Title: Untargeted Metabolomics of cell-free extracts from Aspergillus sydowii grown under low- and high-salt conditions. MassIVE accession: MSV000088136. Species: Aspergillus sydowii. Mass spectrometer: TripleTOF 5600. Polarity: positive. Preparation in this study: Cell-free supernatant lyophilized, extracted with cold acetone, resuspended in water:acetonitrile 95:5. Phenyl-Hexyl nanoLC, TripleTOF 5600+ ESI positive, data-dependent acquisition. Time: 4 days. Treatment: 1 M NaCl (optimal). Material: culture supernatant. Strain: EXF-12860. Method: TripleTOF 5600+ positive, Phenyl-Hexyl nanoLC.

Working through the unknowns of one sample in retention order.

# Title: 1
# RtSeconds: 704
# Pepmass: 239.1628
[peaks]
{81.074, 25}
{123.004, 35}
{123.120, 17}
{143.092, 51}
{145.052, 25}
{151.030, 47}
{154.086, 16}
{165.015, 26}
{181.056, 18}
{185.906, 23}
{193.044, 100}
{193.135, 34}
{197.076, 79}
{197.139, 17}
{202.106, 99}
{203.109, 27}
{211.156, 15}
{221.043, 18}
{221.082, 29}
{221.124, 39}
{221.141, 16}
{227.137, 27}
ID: Composition C12H24NaO3+; not identified further. Another ion of the same compound would help confirm this.

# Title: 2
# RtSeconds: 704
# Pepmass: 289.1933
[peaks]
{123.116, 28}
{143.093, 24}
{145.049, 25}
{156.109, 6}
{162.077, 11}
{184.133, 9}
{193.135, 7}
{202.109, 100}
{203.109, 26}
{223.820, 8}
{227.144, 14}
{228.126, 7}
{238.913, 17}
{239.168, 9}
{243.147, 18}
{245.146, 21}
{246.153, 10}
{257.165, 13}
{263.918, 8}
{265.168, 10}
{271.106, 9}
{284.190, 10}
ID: Ranked ion formulas (unconfirmed): C17H25N2O2+, score 0.08.

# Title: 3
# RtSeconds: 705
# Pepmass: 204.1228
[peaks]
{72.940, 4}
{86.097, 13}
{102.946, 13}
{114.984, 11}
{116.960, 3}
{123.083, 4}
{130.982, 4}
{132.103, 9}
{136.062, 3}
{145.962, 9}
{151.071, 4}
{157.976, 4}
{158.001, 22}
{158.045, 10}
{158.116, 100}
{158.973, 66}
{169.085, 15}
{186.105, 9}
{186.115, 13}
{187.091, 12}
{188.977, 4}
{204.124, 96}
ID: Tentative composition C9H18NO4+.

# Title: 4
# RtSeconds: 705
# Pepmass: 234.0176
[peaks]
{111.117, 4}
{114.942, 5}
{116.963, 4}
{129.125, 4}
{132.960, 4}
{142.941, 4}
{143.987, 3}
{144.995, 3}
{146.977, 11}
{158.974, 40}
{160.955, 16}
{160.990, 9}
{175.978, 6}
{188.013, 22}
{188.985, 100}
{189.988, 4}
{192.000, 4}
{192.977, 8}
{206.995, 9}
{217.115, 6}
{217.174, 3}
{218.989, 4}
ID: Reads as inorganic or metal-containing ion. This scan alone may not settle the call. Confidence 0.78.

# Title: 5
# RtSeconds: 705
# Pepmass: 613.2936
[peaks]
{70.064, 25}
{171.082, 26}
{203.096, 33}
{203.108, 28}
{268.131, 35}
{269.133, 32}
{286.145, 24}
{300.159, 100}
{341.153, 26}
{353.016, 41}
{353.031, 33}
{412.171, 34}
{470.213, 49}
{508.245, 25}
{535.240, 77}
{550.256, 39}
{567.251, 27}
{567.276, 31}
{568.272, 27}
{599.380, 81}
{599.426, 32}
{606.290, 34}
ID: Losses from the precursor: CH3NO to 568.272, C2H6O to 567.251. By mass alone: 70.064 C4H8N+. Commonly read as 70.064 (proline immonium), though other structures fit.

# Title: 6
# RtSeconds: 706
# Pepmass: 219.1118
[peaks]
{120.081, 30} "C8H10N+ (loss of C4H5NO2)"
{128.058, 2}
{131.049, 1}
{146.096, 3} "C10H12N+ (loss of C2H3NO2)"
{173.016, 1}
{173.109, 1}
{174.090, 4} "C11H12NO+ (loss of CH3NO)"
{191.118, 20} "C11H15N2O+ (loss of CO)"
{203.143, 2}
{219.113, 100} "C12H15N2O2+ precursor"
ID: Ion C12H15N2O2+, likely [M+H]+ of C12H14N2O2; structure open. Confidence 0.80.
Structure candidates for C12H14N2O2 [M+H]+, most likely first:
  Cyclo(L-Phe-Ala), CC1NC(=O)C(Cc2ccccc2)NC1=O, p=0.48
  other, p=0.52

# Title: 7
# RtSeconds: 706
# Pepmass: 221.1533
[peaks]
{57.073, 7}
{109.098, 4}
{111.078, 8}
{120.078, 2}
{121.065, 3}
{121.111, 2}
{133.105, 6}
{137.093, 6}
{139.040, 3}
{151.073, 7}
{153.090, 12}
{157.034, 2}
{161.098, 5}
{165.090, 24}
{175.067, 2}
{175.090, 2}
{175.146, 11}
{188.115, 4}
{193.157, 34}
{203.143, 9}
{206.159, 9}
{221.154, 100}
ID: Losses from the precursor: H2O to 203.143, C4H8 to 165.090, C5H8 to 153.090.

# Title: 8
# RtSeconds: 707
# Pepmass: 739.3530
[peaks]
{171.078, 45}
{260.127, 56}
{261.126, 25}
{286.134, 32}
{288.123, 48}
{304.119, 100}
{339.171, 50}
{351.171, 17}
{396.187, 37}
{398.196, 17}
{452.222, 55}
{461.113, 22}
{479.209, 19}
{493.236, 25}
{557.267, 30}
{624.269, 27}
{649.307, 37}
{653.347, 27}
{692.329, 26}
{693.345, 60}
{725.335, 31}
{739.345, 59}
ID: Losses from the precursor: CH2O2 to 693.345.

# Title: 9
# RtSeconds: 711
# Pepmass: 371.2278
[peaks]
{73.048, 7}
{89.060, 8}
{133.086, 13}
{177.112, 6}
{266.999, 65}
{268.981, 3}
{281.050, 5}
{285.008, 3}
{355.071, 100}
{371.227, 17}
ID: Reads as siloxane background ion. Confidence 0.95.

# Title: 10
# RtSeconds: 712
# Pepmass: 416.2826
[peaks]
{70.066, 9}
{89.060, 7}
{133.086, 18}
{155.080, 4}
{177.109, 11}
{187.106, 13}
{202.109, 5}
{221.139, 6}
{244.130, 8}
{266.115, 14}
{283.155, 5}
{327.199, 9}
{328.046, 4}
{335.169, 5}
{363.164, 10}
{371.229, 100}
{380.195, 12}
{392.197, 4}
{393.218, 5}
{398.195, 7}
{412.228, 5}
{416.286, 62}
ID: By mass alone: 89.060 C4H9O2+, 70.066 C4H8N+.

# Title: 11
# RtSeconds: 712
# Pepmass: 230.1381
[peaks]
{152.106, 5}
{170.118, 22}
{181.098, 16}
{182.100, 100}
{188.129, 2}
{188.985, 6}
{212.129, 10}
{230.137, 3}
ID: Tentative composition C11H20NO4+. The call may need more than this one scan. Much of the strong signal is not assigned to this ion.

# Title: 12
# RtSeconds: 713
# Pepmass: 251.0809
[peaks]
{57.078, 1}
{120.063, 1}
{120.078, 1} "C6H11NNa+ (loss of C4H5NO2S)"
{121.026, 3} "C5H6NaO2+ (loss of C5H10N2S)"
{123.116, 1} "C9H15+ (loss of CHN2NaO2S)"
{127.078, 1}
{133.087, 1}
{139.039, 17}
{149.024, 3}
{177.049, 3} "C9H9N2S+ (loss of CH7NaO2)"
{178.101, 1}
{202.108, 4}
{205.085, 1}
{205.096, 1}
{210.015, 1}
{215.121, 1}
{233.040, 2}
{233.054, 1}
{233.080, 3}
{233.113, 1}
{233.133, 8}
{251.083, 100} "C10H16N2NaO2S+ precursor"
ID: Ion C10H16N2NaO2S+, likely [M+Na]+ of C10H16N2O2S; structure open. Another ion of the same compound would help confirm this. Confidence 0.80.

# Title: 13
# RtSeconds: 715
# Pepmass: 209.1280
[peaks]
{68.052, 2}
{86.097, 8} "C5H12N+ (loss of C6H5NO2)"
{120.081, 3}
{139.040, 4}
{153.139, 22} "C9H17N2+ (loss of C2O2)"
{163.038, 3}
{163.121, 3}
{166.087, 5} "C9H12NO2+ (loss of C2H5N)"
{181.133, 100} "C10H17N2O+ (loss of CO)"
{191.126, 4}
{209.128, 58} "C11H17N2O2+ precursor"
ID: Tentative composition C11H17N2O2+. Confidence 0.85.

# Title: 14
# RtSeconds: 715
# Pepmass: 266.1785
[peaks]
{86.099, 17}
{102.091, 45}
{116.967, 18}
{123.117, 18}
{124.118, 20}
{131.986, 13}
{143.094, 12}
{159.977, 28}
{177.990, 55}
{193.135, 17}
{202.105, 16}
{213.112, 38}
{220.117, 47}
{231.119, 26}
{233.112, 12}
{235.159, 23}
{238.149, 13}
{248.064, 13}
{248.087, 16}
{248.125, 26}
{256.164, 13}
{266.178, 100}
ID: Losses from the precursor: C2H4 to 238.149.

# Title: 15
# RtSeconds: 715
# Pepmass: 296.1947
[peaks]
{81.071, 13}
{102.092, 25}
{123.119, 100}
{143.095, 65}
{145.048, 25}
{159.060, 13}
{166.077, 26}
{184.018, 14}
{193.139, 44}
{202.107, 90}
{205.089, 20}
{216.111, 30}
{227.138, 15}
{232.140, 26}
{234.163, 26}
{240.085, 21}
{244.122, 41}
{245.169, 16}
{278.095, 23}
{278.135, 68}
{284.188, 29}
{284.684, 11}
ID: By mass alone: 81.071 C6H9+.

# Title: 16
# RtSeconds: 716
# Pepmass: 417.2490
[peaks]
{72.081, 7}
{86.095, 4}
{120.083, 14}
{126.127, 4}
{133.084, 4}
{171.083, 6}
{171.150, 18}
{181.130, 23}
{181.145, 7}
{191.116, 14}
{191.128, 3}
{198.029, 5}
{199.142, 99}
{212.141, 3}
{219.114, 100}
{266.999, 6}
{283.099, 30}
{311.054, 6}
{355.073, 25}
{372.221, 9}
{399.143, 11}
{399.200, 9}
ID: Tentative composition C22H33N4O4+.

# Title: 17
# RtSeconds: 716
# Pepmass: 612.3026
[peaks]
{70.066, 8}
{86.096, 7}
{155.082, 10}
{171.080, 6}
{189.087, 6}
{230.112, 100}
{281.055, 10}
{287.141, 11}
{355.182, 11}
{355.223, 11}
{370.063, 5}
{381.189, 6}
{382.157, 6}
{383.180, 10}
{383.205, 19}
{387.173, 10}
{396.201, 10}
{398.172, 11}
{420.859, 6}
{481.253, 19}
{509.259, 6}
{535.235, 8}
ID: By mass alone: 86.096 C5H12N+, 70.066 C4H8N+.

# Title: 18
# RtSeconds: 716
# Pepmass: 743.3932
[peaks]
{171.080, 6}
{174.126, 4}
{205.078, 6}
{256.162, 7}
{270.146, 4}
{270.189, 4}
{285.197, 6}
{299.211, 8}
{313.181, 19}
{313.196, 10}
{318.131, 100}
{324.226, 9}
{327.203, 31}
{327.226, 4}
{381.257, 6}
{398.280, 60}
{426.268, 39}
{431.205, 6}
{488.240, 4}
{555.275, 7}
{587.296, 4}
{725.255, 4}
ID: Unknown.

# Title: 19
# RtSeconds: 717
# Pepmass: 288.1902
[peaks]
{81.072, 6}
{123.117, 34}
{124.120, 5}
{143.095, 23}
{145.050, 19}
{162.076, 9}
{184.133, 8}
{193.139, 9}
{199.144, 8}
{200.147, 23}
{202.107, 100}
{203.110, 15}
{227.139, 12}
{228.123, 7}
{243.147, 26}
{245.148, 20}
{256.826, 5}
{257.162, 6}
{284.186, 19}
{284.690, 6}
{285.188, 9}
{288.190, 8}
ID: By mass alone: 123.117 C9H15+, 81.072 C6H9+.

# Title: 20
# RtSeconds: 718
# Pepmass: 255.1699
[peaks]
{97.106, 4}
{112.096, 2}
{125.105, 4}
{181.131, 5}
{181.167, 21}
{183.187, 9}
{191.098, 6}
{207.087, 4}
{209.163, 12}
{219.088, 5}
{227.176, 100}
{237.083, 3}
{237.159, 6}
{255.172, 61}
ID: Ranked ion formulas (unconfirmed): C13H23N2O3+, score 0.83. If right, neutral C13H22N2O3, [M+H]+. Under C13H23N2O3+: fragment formulas: 237.159 C13H21N2O2+, 227.176 C12H23N2O2+, 209.163 C12H21N2O+, 183.187 C11H23N2+. Losses from the precursor: CO to 227.176, CH2O2 to 209.163.

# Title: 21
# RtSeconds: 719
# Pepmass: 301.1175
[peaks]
{142.122, 14}
{193.139, 2}
{211.085, 3}
{216.128, 3}
{217.128, 5}
{235.087, 2}
{239.080, 4}
{283.107, 100} "C16H15N2O3+ (loss of H2O)"
{301.120, 34} "C16H17N2O4+ precursor"
ID: Ion C16H17N2O4+, likely [M+H]+ of C16H16N2O4; structure open. Confidence 0.72.

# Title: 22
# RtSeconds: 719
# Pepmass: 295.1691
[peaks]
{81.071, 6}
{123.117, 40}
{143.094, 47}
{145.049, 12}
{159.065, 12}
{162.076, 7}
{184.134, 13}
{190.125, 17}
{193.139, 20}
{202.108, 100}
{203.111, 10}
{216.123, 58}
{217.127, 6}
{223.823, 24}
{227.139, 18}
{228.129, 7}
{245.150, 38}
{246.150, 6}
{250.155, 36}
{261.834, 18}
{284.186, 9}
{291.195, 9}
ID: Ranked ion formulas (unconfirmed): C12H27N2O4S+, score 0.09. By mass alone: 81.071 C6H9+.
